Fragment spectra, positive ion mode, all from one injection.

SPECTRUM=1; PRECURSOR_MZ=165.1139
83.0617; 57 = C4H7N2+
105.0426; 11
107.0626; 13
122.0745; 11
123.0912; 35 = C7H11N2+
124.0876; 100 = C6H10N3+
125.0790; 13
147.0928; 17
148.0889; 72 = C8H10N3+
165.1136; 17 = C8H13N4+ (precursor)
//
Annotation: Best ion formula, uncertain: C8H13N4+. RT = 731 s

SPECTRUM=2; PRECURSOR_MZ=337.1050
83.0859; 3 = C6H11+
97.1021; 3 = C7H13+
335.1871; 4
337.1051; 100 = C18H18NaO5+ (precursor)
//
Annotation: Best ion formula, uncertain: C18H18NaO5+. This scan alone may not settle the call. RT = 579 s

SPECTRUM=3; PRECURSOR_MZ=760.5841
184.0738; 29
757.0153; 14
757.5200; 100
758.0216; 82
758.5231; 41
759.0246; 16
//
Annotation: Ion formula C42H83NO8P+; adduct and structure open. Some main peaks are unassigned, so the spectrum may be mixed. RT = 570 s

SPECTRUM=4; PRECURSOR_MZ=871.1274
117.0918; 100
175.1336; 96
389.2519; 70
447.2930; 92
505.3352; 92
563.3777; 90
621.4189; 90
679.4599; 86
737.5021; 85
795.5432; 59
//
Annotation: No confident match or formula. RT = 619 s

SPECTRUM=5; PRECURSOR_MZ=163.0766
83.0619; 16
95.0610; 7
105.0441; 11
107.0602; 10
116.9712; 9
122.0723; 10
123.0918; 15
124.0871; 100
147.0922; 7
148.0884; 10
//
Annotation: Best ion formula, uncertain: C10H11O2+. Some main peaks are unassigned, so the spectrum may be mixed. RT = 730 s

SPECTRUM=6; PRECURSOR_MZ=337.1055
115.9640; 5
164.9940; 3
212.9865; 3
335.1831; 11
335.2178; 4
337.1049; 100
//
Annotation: Best ion formula, uncertain: C27H13+. Possibly formed in the source. RT = 708 s

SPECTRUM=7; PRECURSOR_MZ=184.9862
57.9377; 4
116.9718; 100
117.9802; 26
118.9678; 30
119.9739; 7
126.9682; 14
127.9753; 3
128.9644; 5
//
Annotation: Likely inorganic or metal-containing ion. RT = 713 s

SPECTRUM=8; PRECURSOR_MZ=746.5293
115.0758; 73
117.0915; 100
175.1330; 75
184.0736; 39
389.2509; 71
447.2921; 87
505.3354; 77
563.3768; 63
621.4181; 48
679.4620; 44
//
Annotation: Tentative formulas, best first: C40H77NO9P+ (score 0.17, explains 92%). RT = 570 s

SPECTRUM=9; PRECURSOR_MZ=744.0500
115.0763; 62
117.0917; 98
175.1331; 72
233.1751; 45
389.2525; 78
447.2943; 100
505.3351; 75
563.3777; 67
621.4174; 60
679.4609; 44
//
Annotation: Not annotated. RT = 569 s

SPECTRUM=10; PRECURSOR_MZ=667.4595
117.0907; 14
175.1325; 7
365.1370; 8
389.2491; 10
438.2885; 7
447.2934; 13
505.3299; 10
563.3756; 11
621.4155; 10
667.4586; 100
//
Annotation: Neutral losses: C2H6O to 621.4155. RT = 694 s

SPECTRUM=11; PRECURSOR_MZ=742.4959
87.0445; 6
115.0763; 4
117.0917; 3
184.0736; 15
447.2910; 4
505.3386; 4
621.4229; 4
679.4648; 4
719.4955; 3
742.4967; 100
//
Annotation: Tentative formulas, best first: C40H72NO9S+ (score 0.11, explains 87%). Small ions: 87.0445 C4H7O2+. RT = 575 s

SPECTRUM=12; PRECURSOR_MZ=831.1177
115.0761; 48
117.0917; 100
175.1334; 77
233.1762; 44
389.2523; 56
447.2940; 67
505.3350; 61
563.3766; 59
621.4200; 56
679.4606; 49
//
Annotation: No confident match or formula. RT = 604 s

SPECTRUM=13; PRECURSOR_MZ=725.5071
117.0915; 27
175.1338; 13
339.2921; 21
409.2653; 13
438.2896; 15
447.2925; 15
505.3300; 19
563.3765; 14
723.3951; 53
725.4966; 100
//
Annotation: No confident match or formula. RT = 563 s

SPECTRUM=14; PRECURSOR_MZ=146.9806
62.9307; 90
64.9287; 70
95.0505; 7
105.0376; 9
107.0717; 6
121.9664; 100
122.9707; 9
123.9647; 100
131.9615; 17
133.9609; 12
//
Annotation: Likely inorganic or metal-containing ion. RT = 733 s

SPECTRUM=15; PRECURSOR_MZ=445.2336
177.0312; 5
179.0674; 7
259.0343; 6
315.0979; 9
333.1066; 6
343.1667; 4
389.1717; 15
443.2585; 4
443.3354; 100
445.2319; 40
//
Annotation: Best ion formula, uncertain: C20H39NaO7P+. Some main peaks are unassigned, so the spectrum may be mixed. RT = 640 s

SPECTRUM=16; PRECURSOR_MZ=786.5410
117.0915; 4 = C6H13O2+
175.1337; 3 = C9H19O3+
184.0739; 8
389.2508; 4
447.2923; 5
505.3344; 5
563.3762; 4
621.4180; 4
679.4595; 4
786.5407; 100 = C44H78NNaO7P+ (precursor)
//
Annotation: Best ion formula, uncertain: C44H78NNaO7P+. Another ion of the same compound would help confirm this. RT = 580 s

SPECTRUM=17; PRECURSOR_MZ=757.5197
117.0912; 6 = C6H13O2+
175.1327; 4 = C9H19O3+
184.0738; 80
185.0767; 4
186.1233; 4
389.2497; 3
447.2944; 4
505.3353; 5
563.3792; 4
757.5214; 100 = C42H75N2NaO6P+ (precursor)
//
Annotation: Best ion formula, uncertain: C42H75N2NaO6P+. Another ion of the same compound would help confirm this. RT = 563 s

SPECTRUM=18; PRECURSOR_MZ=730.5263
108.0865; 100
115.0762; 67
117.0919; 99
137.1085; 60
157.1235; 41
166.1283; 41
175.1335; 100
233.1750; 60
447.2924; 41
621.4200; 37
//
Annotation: Small ions: 137.1085 C8H13N2+. RT = 614 s

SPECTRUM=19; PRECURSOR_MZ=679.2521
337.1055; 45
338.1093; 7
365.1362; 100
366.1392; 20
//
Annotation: Tentative formulas, best first: C40H39O10+ (score 0.15, explains 100%). RT = 728 s

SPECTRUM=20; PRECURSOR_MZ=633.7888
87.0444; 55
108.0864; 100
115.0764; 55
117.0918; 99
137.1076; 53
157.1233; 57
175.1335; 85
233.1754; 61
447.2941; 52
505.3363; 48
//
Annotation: Small ions: 87.0444 C4H7O2+. RT = 660 s

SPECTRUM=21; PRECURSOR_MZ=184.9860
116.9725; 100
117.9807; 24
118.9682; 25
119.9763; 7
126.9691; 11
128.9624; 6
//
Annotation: Likely inorganic or metal-containing ion. RT = 650 s

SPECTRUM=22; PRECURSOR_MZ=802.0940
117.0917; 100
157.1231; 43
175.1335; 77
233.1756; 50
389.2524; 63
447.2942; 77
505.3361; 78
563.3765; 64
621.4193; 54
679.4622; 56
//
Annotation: No annotation. RT = 592 s

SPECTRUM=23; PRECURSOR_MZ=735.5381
87.0444; 26 = C4H7O2+
99.0805; 22 = C6H11O+
108.0866; 56
115.0756; 33 = C6H11O2+
117.0916; 67 = C6H13O2+
137.1078; 18
157.1228; 32 = C9H17O2+
175.1330; 53 = C9H19O3+
184.0741; 100
233.1765; 26
//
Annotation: Best ion formula, uncertain: C42H76N2O6P+. This scan alone may not settle the call. RT = 567 s

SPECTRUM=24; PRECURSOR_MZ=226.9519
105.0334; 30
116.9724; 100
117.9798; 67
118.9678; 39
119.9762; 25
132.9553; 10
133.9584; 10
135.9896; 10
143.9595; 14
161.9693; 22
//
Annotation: Likely inorganic or metal-containing ion. RT = 733 s

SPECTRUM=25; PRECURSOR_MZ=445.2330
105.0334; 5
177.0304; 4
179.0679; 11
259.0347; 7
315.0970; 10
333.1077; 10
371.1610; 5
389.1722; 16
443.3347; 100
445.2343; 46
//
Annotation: Best ion formula, uncertain: C20H39NaO7P+. Some main peaks are unassigned, so the spectrum may be mixed. RT = 671 s

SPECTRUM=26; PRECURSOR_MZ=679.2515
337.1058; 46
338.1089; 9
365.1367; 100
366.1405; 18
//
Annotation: Tentative formulas, best first: C40H39O10+ (score 0.12, explains 100%). RT = 592 s

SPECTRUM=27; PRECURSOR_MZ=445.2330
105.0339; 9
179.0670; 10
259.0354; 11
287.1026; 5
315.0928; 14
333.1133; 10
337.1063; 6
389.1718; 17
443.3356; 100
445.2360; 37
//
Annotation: Best ion formula, uncertain: C20H39NaO7P+. Some main peaks are unassigned, so the spectrum may be mixed. RT = 703 s

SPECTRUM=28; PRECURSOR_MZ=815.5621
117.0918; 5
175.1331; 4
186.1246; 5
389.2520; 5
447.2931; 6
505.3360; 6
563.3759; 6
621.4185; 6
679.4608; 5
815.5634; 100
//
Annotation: Best ion formula, uncertain: C46H81NaO8P+. Another ion of the same compound would help confirm this. RT = 588 s

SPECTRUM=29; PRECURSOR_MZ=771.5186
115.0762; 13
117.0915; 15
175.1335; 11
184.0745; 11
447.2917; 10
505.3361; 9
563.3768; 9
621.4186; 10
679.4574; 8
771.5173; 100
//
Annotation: No annotation. RT = 585 s

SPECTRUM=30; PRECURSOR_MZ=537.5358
281.2963; 16 = C18H37N2+
282.2801; 100 = C18H36NO+
283.2831; 18
299.3056; 28 = C18H39N2O+
300.3094; 6
336.8038; 10
381.8011; 9
426.7981; 9
444.8114; 5
489.8070; 5
//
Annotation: Tentatively N-[2-(hexadecanoylamino)ethyl]hexadecanamide, CCCCCCCCCCCCCCCC(=O)NCCNC(=O)CCCCCCCCCCCCCCC or a related isomer (C34H68N2O2, [M+H]+). Class: Fatty Acyls. This scan alone may not settle the call. RT = 679 s.
Chance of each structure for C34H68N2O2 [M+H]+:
  N-[2-(hexadecanoylamino)ethyl]hexadecanamide, CCCCCCCCCCCCCCCC(=O)NCCNC(=O)CCCCCCCCCCCCCCC: 53%
  none of these: 47%

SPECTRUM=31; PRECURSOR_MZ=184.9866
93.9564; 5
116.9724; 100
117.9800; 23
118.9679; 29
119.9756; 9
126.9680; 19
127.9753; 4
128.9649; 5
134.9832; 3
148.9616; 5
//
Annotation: Likely inorganic or metal-containing ion. RT = 681 s

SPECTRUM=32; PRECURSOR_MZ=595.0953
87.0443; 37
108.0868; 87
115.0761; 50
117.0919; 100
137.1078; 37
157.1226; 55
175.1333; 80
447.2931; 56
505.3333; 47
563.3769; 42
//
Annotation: Small ions: 87.0443 C4H7O2+. RT = 630 s

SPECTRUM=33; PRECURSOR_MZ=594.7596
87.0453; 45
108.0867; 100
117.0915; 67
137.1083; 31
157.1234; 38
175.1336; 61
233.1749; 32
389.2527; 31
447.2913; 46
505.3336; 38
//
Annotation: Small ions: 137.1083 C8H13N2+, 87.0453 C4H7O2+. RT = 632 s

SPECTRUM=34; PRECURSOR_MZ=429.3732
95.0863; 12 = C7H11+
107.0859; 7 = C8H11+
109.1037; 6
157.1033; 9 = C12H13+
159.1183; 7 = C12H15+
175.1128; 16 = C12H15O+
393.3508; 13 = C29H45+
411.3624; 21 = C29H47O+
412.3642; 7
429.3734; 100 = C29H49O2+ (precursor)
//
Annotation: Tentatively CCC(CCC(C)C1CCC2C3C(=O)C=C4CC(O)CCC4(C)C3CCC12C)C(C)C or a related isomer (C29H48O2, [M+H]+). Class: Steroids and steroid derivatives. RT = 566 s.
Chance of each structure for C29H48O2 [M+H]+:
  CCC(CCC(C)C1CCC2C3C(=O)C=C4CC(O)CCC4(C)C3CCC12C)C(C)C: 24%
  6alpha-hydroxystigmast-4-en-3-one, CCC(CCC(C)C1CCC2C3CC(O)C4=CC(=O)CCC4(C)C3CCC12C)C(C)C: 10%
  CCC(CCC(C)C1CCC2C3C(C=O)=C4CC(O)CCC4(C)C3CCC12C)C(C)C: 5%
  none of these: 61%

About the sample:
Organism or sample type: Homo sapiens
Instrument: maXis
Study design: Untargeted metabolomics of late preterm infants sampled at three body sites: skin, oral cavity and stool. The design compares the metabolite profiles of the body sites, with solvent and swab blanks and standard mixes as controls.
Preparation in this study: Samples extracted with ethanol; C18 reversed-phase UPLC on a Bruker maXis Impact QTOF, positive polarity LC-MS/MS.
Sample: material: oral cavity swab; clinical group: healthy late preterm infant; method: C18 RP-UPLC maXis Impact positive mode
Tags: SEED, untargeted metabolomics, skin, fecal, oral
